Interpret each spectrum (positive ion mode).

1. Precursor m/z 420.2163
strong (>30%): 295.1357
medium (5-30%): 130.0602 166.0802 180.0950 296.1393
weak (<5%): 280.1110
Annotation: Candidate ion formulas, none certain: C18H34N3O6S+ 0.09. Retention time: 5.1 min.

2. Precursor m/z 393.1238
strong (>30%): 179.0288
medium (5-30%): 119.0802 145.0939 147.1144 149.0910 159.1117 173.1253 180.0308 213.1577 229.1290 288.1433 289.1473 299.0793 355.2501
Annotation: By mass alone: 149.0910 C5H13N2O3+, 119.0802 C4H11N2O2+. Retention time: 5.3 min.

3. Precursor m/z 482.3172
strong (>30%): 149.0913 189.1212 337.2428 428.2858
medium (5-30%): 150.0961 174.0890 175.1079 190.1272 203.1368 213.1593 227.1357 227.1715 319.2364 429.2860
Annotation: Mass differences fit 3 H2O to 428.2858. Retention time: 5.4 min.

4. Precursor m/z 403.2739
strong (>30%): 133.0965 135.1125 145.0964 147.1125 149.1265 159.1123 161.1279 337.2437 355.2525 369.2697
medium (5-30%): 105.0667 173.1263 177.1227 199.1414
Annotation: By mass alone: 149.1265 C6H17N2O2+. Retention time: 5.6 min.

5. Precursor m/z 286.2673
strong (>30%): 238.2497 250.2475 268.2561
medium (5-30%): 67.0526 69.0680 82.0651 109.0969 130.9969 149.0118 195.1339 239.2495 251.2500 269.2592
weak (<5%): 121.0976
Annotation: Mass differences fit H2O to 268.2561. By mass alone: 82.0651 C5H8N+. Retention time: 5.9 min.

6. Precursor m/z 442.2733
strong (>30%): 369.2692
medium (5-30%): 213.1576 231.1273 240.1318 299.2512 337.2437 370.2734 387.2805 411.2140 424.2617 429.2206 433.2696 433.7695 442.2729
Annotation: Mass differences fit H2O to 424.2617. Candidate ion formulas, none certain: C22H40N3O4S+ 0.28. Retention time: 6.0 min.

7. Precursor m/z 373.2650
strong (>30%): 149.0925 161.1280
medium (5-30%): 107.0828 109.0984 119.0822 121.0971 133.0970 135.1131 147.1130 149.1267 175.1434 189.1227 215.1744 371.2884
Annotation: By mass alone: 149.1267 C6H17N2O2+. Retention time: 6.3 min.

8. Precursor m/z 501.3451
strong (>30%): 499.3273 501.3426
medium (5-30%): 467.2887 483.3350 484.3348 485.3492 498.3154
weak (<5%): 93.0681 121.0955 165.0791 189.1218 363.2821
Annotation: By mass alone: 121.0955 C4H13N2O2+. Candidate ion formulas, none certain: C26H50N2O5P+ 0.10. Retention time: 6.4 min.

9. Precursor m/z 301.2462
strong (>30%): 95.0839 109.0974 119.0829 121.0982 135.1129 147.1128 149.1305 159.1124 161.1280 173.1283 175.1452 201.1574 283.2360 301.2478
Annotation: Candidate ion formulas, none certain: C16H33N2O3+ 0.75. Top candidate: [M+H]+ of C16H32N2O3. Under C16H33N2O3+: fragments: 283.2360 C16H31N2O2+, 201.1574 C10H21N2O2+, 173.1283 C8H17N2O2+, 161.1280 C7H17N2O2+, 159.1124 C7H15N2O2+, 149.1305 C11H17+, 147.1128 C6H15N2O2+, 135.1129 C5H15N2O2+, 95.0839 C7H11+. Retention time: 6.7 min.

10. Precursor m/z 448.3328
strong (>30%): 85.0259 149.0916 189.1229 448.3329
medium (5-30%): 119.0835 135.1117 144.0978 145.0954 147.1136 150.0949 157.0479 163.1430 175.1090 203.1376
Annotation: By mass alone: 145.0954 C6H13N2O2+, 135.1117 C5H15N2O2+. Retention time: 6.8 min.

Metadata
Organism or sample type: Mus musculus
Mass spectrometer: impact
Method: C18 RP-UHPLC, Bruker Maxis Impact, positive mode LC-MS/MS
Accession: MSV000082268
